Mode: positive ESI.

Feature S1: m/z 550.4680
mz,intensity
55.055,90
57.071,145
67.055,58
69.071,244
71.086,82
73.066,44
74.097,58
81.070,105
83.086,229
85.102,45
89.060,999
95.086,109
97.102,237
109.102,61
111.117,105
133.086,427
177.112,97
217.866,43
Tentatively CCCCCCCCC=CCCCCCCCCOCCOCCOCCOCCOCCOCCO or a related isomer (C30H60O7, [M+NH4]+). Confidence 0.63. RT = 683 s.
Possible structures for C30H60O7 [M+NH4]+ (probability): CCCCCCCCC=CCCCCCCCCOCCOCCOCCOCCOCCOCCO, p=63%; not listed, p=37%
Annotated peaks: m/z 55.055 C4H7+; m/z 57.071 C4H9+; m/z 67.055 C5H7+; m/z 69.071 C5H9+; m/z 71.086 C5H11+; m/z 73.066 C4H9O+; m/z 81.070 C6H9+; m/z 83.086 C6H11+; m/z 85.102 C6H13+; m/z 95.086 C7H11+; m/z 97.102 C7H13+; m/z 109.102 C8H13+; m/z 111.117 C8H15+

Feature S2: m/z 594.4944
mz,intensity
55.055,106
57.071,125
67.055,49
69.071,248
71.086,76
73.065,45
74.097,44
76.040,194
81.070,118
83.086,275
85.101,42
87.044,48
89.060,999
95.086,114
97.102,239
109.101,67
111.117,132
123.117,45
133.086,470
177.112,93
Tentatively CCCCCCCCC=CCCCCCCCCOCCOCCOCCOCCOCCOCCOCCO or a related isomer (C32H64O8, [M+NH4]+). Class: Organooxygen compounds. Confidence 0.61. RT = 682 s.
Possible structures for C32H64O8 [M+NH4]+ (probability): CCCCCCCCC=CCCCCCCCCOCCOCCOCCOCCOCCOCCOCCO, p=61%; not listed, p=39%
Annotated peaks: m/z 55.055 C4H7+; m/z 57.071 C4H9+; m/z 67.055 C5H7+; m/z 69.071 C5H9+; m/z 71.086 C5H11+; m/z 73.065 C4H9O+; m/z 81.070 C6H9+; m/z 83.086 C6H11+; m/z 85.101 C6H13+; m/z 87.044 C4H7O2+; m/z 95.086 C7H11+; m/z 97.102 C7H13+; m/z 109.101 C8H13+; m/z 111.117 C8H15+; m/z 123.117 C9H15+

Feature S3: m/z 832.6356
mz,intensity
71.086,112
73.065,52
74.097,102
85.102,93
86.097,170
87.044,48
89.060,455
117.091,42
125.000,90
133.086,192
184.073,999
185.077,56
Small ions: 133.086 C6H13O3+, 89.060 C4H9O2+, 86.097 C5H12N+, 85.102 C6H13+, 74.097 C4H12N+, 73.065 C4H9O+, 71.086 C5H11+. RT = 676 s

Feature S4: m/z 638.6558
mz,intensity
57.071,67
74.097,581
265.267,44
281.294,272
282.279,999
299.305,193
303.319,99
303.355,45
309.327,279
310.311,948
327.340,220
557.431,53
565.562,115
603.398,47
Formula candidates: C40H84N3O2+ 0.51. If C40H84N3O2+: fragment formulas: 310.311 C20H40NO+, 309.327 C20H41N2+, 282.279 C18H36NO+, 74.097 C4H12N+, 57.071 C4H9+. RT = 678 s

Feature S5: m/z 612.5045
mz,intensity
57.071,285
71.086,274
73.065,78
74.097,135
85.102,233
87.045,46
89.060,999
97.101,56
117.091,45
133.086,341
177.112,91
Tentatively CCCCCCCCCCCCOCCOCCOCCOCCOCCOCCOCCOCCOCCCC or a related isomer (C32H66O9, [M+NH4]+). Class: Organooxygen compounds. Confidence 0.65. RT = 680 s.
Possible structures for C32H66O9 [M+NH4]+ (probability): CCCCCCCCCCCCOCCOCCOCCOCCOCCOCCOCCOCCOCCCC, p=65%; CCCCCCCCCCCCCCCCOCCOCCOCCOCCOCCOCCOCCOCCO, p=4%; not listed, p=31%
Annotated peaks: m/z 57.071 C4H9+; m/z 71.086 C5H11+; m/z 73.065 C4H9O+; m/z 85.102 C6H13+; m/z 87.045 C4H7O2+; m/z 97.101 C7H13+; m/z 117.091 C6H13O2+

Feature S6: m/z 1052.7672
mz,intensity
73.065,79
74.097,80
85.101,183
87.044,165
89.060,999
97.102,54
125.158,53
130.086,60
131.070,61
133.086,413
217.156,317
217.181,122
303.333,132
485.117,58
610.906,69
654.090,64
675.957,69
Tentatively CCCCCCCCCCCCCCCCOCCOCCOCCOCCOCCOCCOCCOCCOCCOCCOCCOCCOCCOCCOCCOCCOCCOCCO or a related isomer (C52H106O19, [M+NH4]+). Class: Organooxygen compounds. This scan alone may not settle the call. Confidence 0.62. RT = 672 s.
Possible structures for C52H106O19 [M+NH4]+ (probability): CCCCCCCCCCCCCCCCOCCOCCOCCOCCOCCOCCOCCOCCOCCOCCOCCOCCOCCOCCOCCOCCOCCOCCO, p=62%; not listed, p=38%
Annotated peaks: m/z 73.065 C4H9O+; m/z 85.101 C6H13+; m/z 87.044 C4H7O2+; m/z 89.060 C4H9O2+; m/z 97.102 C7H13+; m/z 131.070 C6H11O3+; m/z 133.086 C6H13O3+; m/z 217.181 C12H25O3+

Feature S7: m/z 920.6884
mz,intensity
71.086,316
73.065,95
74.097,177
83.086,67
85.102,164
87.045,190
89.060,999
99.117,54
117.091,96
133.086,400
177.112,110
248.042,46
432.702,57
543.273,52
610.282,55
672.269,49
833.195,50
[M+NH4]+ of C46H94O16; probably CCCCCCCCCCCCCCCCOCCOCCOCCOCCOCCOCCOCCOCCOCCOCCOCCOCCOCCOCCOCCO or a near isomer. Confidence 0.72. RT = 675 s.
Possible structures for C46H94O16 [M+NH4]+ (probability): CCCCCCCCCCCCCCCCOCCOCCOCCOCCOCCOCCOCCOCCOCCOCCOCCOCCOCCOCCOCCO, p=72%; not listed, p=28%
Annotated peaks: m/z 71.086 C5H11+; m/z 73.065 C4H9O+; m/z 83.086 C6H11+; m/z 85.102 C6H13+; m/z 87.045 C4H7O2+; m/z 89.060 C4H9O2+; m/z 99.117 C7H15+; m/z 117.091 C6H13O2+; m/z 133.086 C6H13O3+; m/z 177.112 C8H17O4+

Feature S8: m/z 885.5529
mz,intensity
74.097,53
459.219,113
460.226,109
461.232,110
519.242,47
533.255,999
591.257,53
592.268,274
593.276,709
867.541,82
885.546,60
Likely formula C55H72N4O6 ([M+H]+, ion C55H73N4O6+). Class: Tetrapyrroles and derivatives. This scan alone may not settle the call. Confidence 0.71. RT = 673 s.
Annotated peaks: m/z 74.097 C4H12N+; m/z 533.255 C30H35N3O6+•; m/z 885.546 C55H73N4O6+ (precursor)

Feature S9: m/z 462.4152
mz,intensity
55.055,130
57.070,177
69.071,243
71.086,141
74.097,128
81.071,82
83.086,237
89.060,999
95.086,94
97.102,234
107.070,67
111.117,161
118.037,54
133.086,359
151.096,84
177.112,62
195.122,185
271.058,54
Tentatively 2-[2-[2-(2-octadec-9-enoxyethoxy)ethoxy]ethoxy]ethanol, CCCCCCCCC=CCCCCCCCCOCCOCCOCCOCCO or a related isomer (C26H52O5, [M+NH4]+). Class: Organooxygen compounds. Confidence 0.63. RT = 685 s.
Possible structures for C26H52O5 [M+NH4]+ (probability): 2-[2-[2-(2-octadec-9-enoxyethoxy)ethoxy]ethoxy]ethanol, CCCCCCCCC=CCCCCCCCCOCCOCCOCCOCCO, p=63%; not listed, p=37%
Annotated peaks: m/z 55.055 C4H7+; m/z 57.070 C4H9+; m/z 69.071 C5H9+; m/z 71.086 C5H11+; m/z 81.071 C6H9+; m/z 83.086 C6H11+; m/z 95.086 C7H11+; m/z 97.102 C7H13+; m/z 107.070 C4H11O3+; m/z 111.117 C8H15+; m/z 151.096 C6H15O4+

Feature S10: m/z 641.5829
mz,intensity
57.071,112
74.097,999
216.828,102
Formula candidates: C38H77N2O5+ 0.64. If C38H77N2O5+: peaks explained: 74.097 C4H12N+, 57.071 C4H9+. RT = 675 s

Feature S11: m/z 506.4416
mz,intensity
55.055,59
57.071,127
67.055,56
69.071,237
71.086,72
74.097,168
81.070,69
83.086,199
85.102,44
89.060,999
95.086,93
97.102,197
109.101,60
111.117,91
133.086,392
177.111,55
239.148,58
Tentatively CCCCCCCCC=CCCCCCCCCOCCOCCOCCOCCOCCO or a related isomer (C28H56O6, [M+NH4]+). Confidence 0.60. RT = 684 s.
Possible structures for C28H56O6 [M+NH4]+ (probability): CCCCCCCCC=CCCCCCCCCOCCOCCOCCOCCOCCO, p=60%; not listed, p=40%
Annotated peaks: m/z 55.055 C4H7+; m/z 57.071 C4H9+; m/z 67.055 C5H7+; m/z 69.071 C5H9+; m/z 71.086 C5H11+; m/z 81.070 C6H9+; m/z 83.086 C6H11+; m/z 85.102 C6H13+; m/z 95.086 C7H11+; m/z 97.102 C7H13+; m/z 109.101 C8H13+; m/z 111.117 C8H15+

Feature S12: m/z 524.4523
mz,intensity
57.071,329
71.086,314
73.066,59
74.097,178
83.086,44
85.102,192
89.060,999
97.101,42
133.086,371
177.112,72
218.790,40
Tentatively CCCCCCCCCCCCCCCCOCCOCCOCCOCCOCCOCCO or a related isomer (C28H58O7, [M+NH4]+). Class: Organooxygen compounds. Confidence 0.67. RT = 681 s.
Possible structures for C28H58O7 [M+NH4]+ (probability): CCCCCCCCCCCCCCCCOCCOCCOCCOCCOCCOCCO, p=67%; not listed, p=33%
Annotated peaks: m/z 57.071 C4H9+; m/z 71.086 C5H11+; m/z 73.066 C4H9O+; m/z 83.086 C6H11+; m/z 85.102 C6H13+; m/z 97.101 C7H13+

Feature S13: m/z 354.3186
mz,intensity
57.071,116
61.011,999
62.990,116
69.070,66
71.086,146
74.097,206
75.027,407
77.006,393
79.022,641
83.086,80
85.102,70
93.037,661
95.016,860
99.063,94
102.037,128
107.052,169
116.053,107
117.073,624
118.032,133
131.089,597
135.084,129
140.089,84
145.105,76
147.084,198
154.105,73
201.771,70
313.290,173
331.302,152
Small ions: 83.086 C6H11+, 74.097 C4H12N+, 71.086 C5H11+, 69.070 C5H9+, 57.071 C4H9+. RT = 681 s

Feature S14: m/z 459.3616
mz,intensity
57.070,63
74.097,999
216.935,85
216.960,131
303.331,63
Small ions: 74.097 C4H12N+, 57.070 C4H9+. Formula candidates: C25H51N2O3S+ 0.16. RT = 671 s

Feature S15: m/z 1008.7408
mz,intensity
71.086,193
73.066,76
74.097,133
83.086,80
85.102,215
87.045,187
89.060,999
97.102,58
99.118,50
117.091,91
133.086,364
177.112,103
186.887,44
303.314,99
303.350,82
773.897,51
Tentatively CCCCCCCCCCCCCCCCOCCOCCOCCOCCOCCOCCOCCOCCOCCOCCOCCOCCOCCOCCOCCOCCOCCO or a related isomer (C50H102O18, [M+NH4]+). Class: Organooxygen compounds. Confidence 0.52. RT = 673 s.
Possible structures for C50H102O18 [M+NH4]+ (probability): CCCCCCCCCCCCCCCCOCCOCCOCCOCCOCCOCCOCCOCCOCCOCCOCCOCCOCCOCCOCCOCCOCCO, p=40%; CCCCCCCCCCCCOCCOCCOCCOCCOCCOCCOCCOCCOCCOCCOCCOCCOCCOCCOCCOCCOCCOCCCC (in silico), p=3%; not listed, p=57%
Annotated peaks: m/z 71.086 C5H11+; m/z 73.066 C4H9O+; m/z 83.086 C6H11+; m/z 85.102 C6H13+; m/z 87.045 C4H7O2+; m/z 89.060 C4H9O2+; m/z 97.102 C7H13+; m/z 99.118 C7H15+; m/z 117.091 C6H13O2+; m/z 133.086 C6H13O3+; m/z 177.112 C8H17O4+

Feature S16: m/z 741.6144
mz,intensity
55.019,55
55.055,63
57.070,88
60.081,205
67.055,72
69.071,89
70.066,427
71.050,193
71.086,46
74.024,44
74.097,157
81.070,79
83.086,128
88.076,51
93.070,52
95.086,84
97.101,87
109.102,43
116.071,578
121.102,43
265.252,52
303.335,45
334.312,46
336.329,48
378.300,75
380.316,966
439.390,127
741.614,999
Small ions: 116.071 C5H10NO2+, 97.101 C7H13+, 95.086 C7H11+, 93.070 C7H9+, 88.076 C4H10NO+, 83.086 C6H11+, 81.070 C6H9+, 74.097 C4H12N+, 71.050 C4H7O+, 70.066 C4H8N+, 69.071 C5H9+, 67.055 C5H7+, 60.081 C3H10N+, 57.070 C4H9+, 55.019 C3H3O+. RT = 687 s

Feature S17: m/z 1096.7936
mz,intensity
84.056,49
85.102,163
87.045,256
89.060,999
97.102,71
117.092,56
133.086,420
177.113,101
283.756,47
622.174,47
Tentatively CCCCCCCCCCCCCCCCOCCOCCOCCOCCOCCOCCOCCOCCOCCOCCOCCOCCOCCOCCOCCOCCOCCOCCOCCO or a related isomer (C54H110O20, [M+NH4]+). Confidence 0.51. RT = 671 s.
Possible structures for C54H110O20 [M+NH4]+ (probability): CCCCCCCCCCCCCCCCOCCOCCOCCOCCOCCOCCOCCOCCOCCOCCOCCOCCOCCOCCOCCOCCOCCOCCOCCO, p=36%; not listed, p=64%
Annotated peaks: m/z 85.102 C6H13+; m/z 87.045 C4H7O2+; m/z 89.060 C4H9O2+; m/z 97.102 C7H13+; m/z 117.092 C6H13O2+; m/z 133.086 C6H13O3+; m/z 177.113 C8H17O4+

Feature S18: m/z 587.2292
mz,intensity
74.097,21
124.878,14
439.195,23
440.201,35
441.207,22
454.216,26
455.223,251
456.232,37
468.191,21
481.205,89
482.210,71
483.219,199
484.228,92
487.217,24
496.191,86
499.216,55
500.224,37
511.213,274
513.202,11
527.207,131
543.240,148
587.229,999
Likely formula C35H30N4O5 ([M+H]+, ion C35H31N4O5+). Confidence 0.74. RT = 672 s.
Possible structures for C35H30N4O5 [M+H]+ (probability): C=CC1=C(C)c2cc3[nH]c(c(C=CC(=O)O)c3C)c3c4nc(cc5[nH]c(cc1n2)c(C)c5C=C)C(C)=C4C(=O)C3C(=O)OC, p=30%; not listed, p=70%
Annotated peaks: m/z 74.097 C4H12N+; m/z 482.210 C29H28N3O4+; m/z 484.228 C34H30NO2+; m/z 496.191 C34H26NO3+ (CH5N3O2 lost); m/z 500.224 C34H30NO3+ (CHN3O2 lost); m/z 511.213 C33H27N4O2+ (C2H4O3 lost); m/z 543.240 C34H31N4O3+ (CO2 lost); m/z 587.229 C35H31N4O5+ (precursor)

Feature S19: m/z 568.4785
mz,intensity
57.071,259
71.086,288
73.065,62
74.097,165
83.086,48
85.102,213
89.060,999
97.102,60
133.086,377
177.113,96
Tentatively CCCCCCCCCCCCCCCCOCCOCCOCCOCCOCCOCCOCCO or a related isomer (C30H62O8, [M+NH4]+). Confidence 0.65. RT = 680 s.
Possible structures for C30H62O8 [M+NH4]+ (probability): CCCCCCCCCCCCCCCCOCCOCCOCCOCCOCCOCCOCCO, p=65%; not listed, p=35%
Annotated peaks: m/z 57.071 C4H9+; m/z 71.086 C5H11+; m/z 73.065 C4H9O+; m/z 83.086 C6H11+; m/z 85.102 C6H13+; m/z 97.102 C7H13+

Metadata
Source given for the study: environmental samples
Acquired on: Q Exactive HF
Study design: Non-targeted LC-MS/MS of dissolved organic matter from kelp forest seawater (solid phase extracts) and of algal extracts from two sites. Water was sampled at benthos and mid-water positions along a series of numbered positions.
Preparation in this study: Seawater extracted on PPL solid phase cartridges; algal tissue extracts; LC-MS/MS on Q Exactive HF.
Material: algal tissue extract
Setting: kelp forest site 2
Dataset: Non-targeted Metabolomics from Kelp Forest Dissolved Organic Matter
Tags: Dissolved Organic Matter, DOM, Metabolomics, Kelp, Algae
MassIVE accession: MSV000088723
